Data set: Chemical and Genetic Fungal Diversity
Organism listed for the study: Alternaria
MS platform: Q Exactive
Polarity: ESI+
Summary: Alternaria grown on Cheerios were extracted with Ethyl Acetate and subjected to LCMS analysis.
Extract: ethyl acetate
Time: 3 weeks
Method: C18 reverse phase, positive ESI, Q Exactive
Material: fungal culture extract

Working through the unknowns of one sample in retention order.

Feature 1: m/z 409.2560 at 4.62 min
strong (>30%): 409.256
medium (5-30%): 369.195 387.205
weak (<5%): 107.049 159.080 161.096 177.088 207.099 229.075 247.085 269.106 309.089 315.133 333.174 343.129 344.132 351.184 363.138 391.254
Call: Tentative composition C21H38NaO6+. This ion alone may not settle the call.

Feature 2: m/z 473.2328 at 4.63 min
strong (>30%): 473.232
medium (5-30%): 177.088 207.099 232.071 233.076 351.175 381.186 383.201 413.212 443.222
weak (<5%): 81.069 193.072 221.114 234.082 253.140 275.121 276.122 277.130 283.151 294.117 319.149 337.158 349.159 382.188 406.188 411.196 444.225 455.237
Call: Tentative composition C17H34N6NaO8+. Estimated probability 0.67.
Peaks:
473.232 C17H34N6NaO8+ precursor
443.222 C16H32N6NaO7+
413.212 C15H30N6NaO6+
411.196 C15H28N6NaO6+
383.201 C14H28N6NaO5+
381.186 C14H26N6NaO5+
337.158 C11H26N2NaO8+
294.117 C10H17N5NaO4+
275.121 C9H20N2NaO6+
81.069 C6H9+

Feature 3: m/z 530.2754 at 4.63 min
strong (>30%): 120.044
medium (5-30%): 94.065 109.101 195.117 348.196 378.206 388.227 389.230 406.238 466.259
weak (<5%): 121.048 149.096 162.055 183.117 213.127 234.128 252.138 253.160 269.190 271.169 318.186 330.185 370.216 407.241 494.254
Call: Likely formula C29H39NO8 ([M+H]+, ion C29H40NO8+). Estimated probability 0.88.
Peaks:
466.259 C28H36NO5+
406.238 C26H32NO3+
388.227 C26H30NO2+
378.206 C24H28NO3+
348.196 C23H26NO2+
269.190 C19H25O+
195.117 C15H15+
120.044 C7H6NO+
109.101 C8H13+
94.065 C6H8N+

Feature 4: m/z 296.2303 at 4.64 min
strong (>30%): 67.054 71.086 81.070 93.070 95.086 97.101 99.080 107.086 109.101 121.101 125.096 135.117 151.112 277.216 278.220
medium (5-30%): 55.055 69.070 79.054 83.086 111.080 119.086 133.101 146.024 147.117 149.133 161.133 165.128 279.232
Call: A weak lead: FA 18:3;O, C18H30O3, [M+H]+. What was isolated is the M+1 isotope of that ion. Estimated probability 0.52.

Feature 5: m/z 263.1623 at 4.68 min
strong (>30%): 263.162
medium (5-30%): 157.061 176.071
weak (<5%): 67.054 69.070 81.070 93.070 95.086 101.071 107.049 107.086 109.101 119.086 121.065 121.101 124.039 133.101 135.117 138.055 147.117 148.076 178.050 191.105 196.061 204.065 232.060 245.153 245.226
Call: Low-mass fragments fit 135.117 C10H15+, 133.101 C10H13+, 121.101 C9H13+, 121.065 C8H9O+, 119.086 C9H11+, 109.101 C8H13+, 107.086 C8H11+, 107.049 C7H7O+, 101.071 C4H9N2O+, 95.086 C7H11+, 93.070 C7H9+, 81.070 C6H9+, 69.070 C5H9+, 67.054 C5H7+.

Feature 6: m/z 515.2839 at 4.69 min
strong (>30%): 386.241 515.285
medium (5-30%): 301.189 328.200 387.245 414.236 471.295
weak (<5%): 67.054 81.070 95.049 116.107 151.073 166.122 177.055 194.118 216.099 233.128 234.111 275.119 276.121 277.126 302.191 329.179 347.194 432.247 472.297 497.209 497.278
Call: Mass differences fit CO2 to 471.295, C5H7NO3 to 386.241. Low-mass fragments fit 95.049 C6H7O+.

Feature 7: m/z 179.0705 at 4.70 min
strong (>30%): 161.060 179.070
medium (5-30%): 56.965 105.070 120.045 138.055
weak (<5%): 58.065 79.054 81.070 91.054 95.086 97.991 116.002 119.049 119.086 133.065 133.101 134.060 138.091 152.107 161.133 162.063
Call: Likely formula C10H10O3 ([M+H]+, ion C10H11O3+). Estimated probability 0.90.
Peaks:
179.070 C10H11O3+ precursor
161.060 C10H9O2+
133.065 C9H9O+
119.049 C8H7O+
105.070 C8H9+

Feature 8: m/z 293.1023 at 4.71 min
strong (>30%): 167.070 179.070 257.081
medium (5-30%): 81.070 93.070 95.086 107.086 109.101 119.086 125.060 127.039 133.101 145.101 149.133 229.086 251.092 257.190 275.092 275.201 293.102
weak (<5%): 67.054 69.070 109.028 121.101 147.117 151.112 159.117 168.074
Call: [M+H]+ of C15H16O6; probably CC(=O)c1cc(C)c(O)c(CC2=C(O)C(C)OC2=O)c1O or a near isomer. Likely class: Organooxygen compounds. Estimated probability 0.77.
Candidates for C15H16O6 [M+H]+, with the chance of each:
0.35 CC(=O)c1cc(C)c(O)c(CC2=C(O)C(C)OC2=O)c1O
0.04 CC(=O)c1cc(C)c2c(c1O)CC(=C(O)C(C)O)C(=O)O2
0.61 none of these
Peaks:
293.102 C15H17O6+ precursor
275.092 C15H15O5+
257.081 C15H13O4+
251.092 C13H15O5+
229.086 C14H13O3+
179.070 C10H11O3+
167.070 C9H11O3+
159.117 C12H15+
147.117 C11H15+
145.101 C11H13+
133.101 C10H13+
127.039 C6H7O3+
125.060 C7H9O2+
121.101 C9H13+
119.086 C9H11+
109.101 C8H13+
109.028 C6H5O2+
107.086 C8H11+
95.086 C7H11+
93.070 C7H9+
81.070 C6H9+
69.070 C5H9+
67.054 C5H7+

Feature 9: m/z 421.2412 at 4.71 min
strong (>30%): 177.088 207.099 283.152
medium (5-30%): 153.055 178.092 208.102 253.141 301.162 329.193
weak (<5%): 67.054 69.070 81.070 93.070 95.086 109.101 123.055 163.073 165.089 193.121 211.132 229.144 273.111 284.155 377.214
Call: [M+H]+ of C16H32N6O7, probably COCOCN(COC)c1nc(N(COC)COC)nc(N(COC)COC)n1. Estimated probability 0.74.
Candidates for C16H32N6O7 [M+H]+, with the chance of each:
0.74 COCOCN(COC)c1nc(N(COC)COC)nc(N(COC)COC)n1
0.26 none of these
Peaks:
329.193 C13H25N6O4+
301.162 C11H21N6O4+
229.144 C12H21O4+
207.099 C8H11N6O+
177.088 C7H9N6+
153.055 C8H9O3+
123.055 C6H7N2O+

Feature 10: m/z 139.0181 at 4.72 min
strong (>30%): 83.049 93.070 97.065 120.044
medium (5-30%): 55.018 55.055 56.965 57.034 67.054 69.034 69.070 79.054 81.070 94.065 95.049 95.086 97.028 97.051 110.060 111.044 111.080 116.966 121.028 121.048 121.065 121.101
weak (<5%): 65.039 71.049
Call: Reads as calcium adduct ion (CaC4H7N2O+). This scan alone may not settle the call. Estimated probability 0.77.

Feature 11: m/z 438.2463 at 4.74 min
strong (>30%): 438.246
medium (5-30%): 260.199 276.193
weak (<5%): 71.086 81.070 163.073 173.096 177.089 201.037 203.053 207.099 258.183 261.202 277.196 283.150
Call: Tentative composition C21H37NNaO7+. Estimated probability 0.86.
Peaks:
438.246 C21H37NNaO7+ precursor
276.193 C15H27NNaO2+
260.199 C15H27NNaO+
258.183 C15H25NNaO+
207.099 C10H16NaO3+
203.053 C6H12NaO6+
201.037 C6H10NaO6+
177.089 C9H14NaO2+
173.096 C12H13O+

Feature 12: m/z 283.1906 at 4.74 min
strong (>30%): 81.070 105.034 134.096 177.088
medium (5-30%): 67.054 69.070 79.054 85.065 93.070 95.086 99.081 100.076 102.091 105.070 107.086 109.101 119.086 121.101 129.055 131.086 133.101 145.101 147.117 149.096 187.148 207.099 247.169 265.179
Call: Likely formula C16H26O4 ([M+H]+, ion C16H27O4+). Estimated probability 0.77.
Peaks:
265.179 C16H25O3+
247.169 C16H23O2+
187.148 C14H19+
149.096 C10H13O+
147.117 C11H15+
145.101 C11H13+
133.101 C10H13+
131.086 C10H11+
129.055 C6H9O3+
121.101 C9H13+
119.086 C9H11+
109.101 C8H13+
107.086 C8H11+
105.070 C8H9+
105.034 C7H5O+
99.081 C6H11O+
95.086 C7H11+
93.070 C7H9+
85.065 C5H9O+
81.070 C6H9+
79.054 C6H7+
69.070 C5H9+
67.054 C5H7+

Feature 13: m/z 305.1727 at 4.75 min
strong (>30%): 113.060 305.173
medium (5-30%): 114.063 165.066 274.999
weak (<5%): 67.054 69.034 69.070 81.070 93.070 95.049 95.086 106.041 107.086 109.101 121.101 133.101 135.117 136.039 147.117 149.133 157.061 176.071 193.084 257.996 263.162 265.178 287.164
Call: Tentative composition C16H26NaO4+. Estimated probability 0.60.
Peaks:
305.173 C16H26NaO4+ precursor
263.162 C14H24NaO3+
121.101 C9H13+
113.060 C6H9O2+
95.086 C7H11+
95.049 C6H7O+
81.070 C6H9+

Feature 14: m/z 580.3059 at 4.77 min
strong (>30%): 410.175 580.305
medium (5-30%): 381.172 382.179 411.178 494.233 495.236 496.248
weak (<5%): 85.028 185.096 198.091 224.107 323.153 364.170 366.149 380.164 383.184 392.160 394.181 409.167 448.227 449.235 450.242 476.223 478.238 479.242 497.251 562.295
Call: Candidate ion formulas, none certain: C37H42NO5+ 0.83. If C37H42NO5+: main product ions: 562.295 C37H40NO4+, 496.248 C32H34NO4+, 494.233 C32H32NO4+, 478.238 C32H32NO3+, 476.223 C32H30NO3+, 450.242 C31H32NO2+, 410.175 C27H24NO3+, 382.179 C26H24NO2+, 380.164 C26H22NO2+, 185.096 C13H13O+.

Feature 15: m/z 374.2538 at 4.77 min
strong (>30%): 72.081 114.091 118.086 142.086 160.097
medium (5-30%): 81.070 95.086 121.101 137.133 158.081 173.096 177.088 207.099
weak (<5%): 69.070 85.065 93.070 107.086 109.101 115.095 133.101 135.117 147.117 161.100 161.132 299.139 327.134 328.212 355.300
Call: Likely formula C19H35NO6 ([M+H]+, ion C19H36NO6+). This scan alone may not settle the call. Estimated probability 0.78.
Peaks:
173.096 C12H13O+
160.097 C7H14NO3+
158.081 C7H12NO3+
142.086 C7H12NO2+
137.133 C10H17+
121.101 C9H13+
118.086 C5H12NO2+
114.091 C6H12NO+
109.101 C8H13+
107.086 C8H11+
95.086 C7H11+
81.070 C6H9+
72.081 C4H10N+

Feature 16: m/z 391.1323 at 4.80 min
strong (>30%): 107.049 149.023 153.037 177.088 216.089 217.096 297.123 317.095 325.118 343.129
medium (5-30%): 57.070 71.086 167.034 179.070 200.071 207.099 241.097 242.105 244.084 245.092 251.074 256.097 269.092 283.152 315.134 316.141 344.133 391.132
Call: Likely metal adduct ion. Estimated probability 0.55.

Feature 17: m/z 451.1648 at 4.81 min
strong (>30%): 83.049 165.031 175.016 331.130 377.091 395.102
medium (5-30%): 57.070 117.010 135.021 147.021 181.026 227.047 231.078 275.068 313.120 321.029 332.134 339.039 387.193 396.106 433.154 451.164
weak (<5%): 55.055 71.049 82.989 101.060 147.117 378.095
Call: Tentative composition C19H33O8P2+. Estimated probability 0.61.
Peaks:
451.164 C19H33O8P2+ precursor
433.154 C19H31O7P2+
395.102 C15H25O8P2+
377.091 C15H23O7P2+
339.039 C11H17O8P2+
321.029 C11H15O7P2+
313.120 C15H22O5P+
231.078 C10H16O4P+
227.047 C10H12O4P+
181.026 C5H10O5P+
175.016 C6H8O4P+
165.031 C5H10O4P+
147.021 C5H8O3P+
135.021 C4H8O3P+
101.060 C5H9O2+
83.049 C5H7O+
82.989 H4O3P+
71.049 C4H7O+
57.070 C4H9+

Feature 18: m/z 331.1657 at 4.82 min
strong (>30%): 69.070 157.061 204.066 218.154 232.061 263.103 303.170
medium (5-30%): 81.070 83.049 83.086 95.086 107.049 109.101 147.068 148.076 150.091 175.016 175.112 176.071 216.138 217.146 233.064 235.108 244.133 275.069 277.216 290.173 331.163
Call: Tentative composition C18H23N2O4+. This spectrum alone may not be enough to confirm it. Estimated probability 0.66.
Peaks:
331.163 C18H23N2O4+ precursor
303.170 C17H23N2O3+
263.103 C13H15N2O4+
244.133 C15H18NO2+
235.108 C12H15N2O3+
232.061 C12H10NO4+
218.154 C14H20NO+
216.138 C14H18NO+
204.066 C11H10NO3+
176.071 C10H10NO2+
175.112 C12H15O+
157.061 C6H9N2O3+
150.091 C9H12NO+
148.076 C9H10NO+
109.101 C8H13+
107.049 C7H7O+
95.086 C7H11+
83.086 C6H11+
83.049 C5H7O+
81.070 C6H9+
69.070 C5H9+

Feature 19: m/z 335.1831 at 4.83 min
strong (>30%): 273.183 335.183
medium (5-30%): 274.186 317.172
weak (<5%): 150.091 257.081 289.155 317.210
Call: Tentative composition C17H28NaO5+. Estimated probability 0.88.
Peaks:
335.183 C17H28NaO5+ precursor
317.172 C17H26NaO4+
273.183 C16H26NaO2+
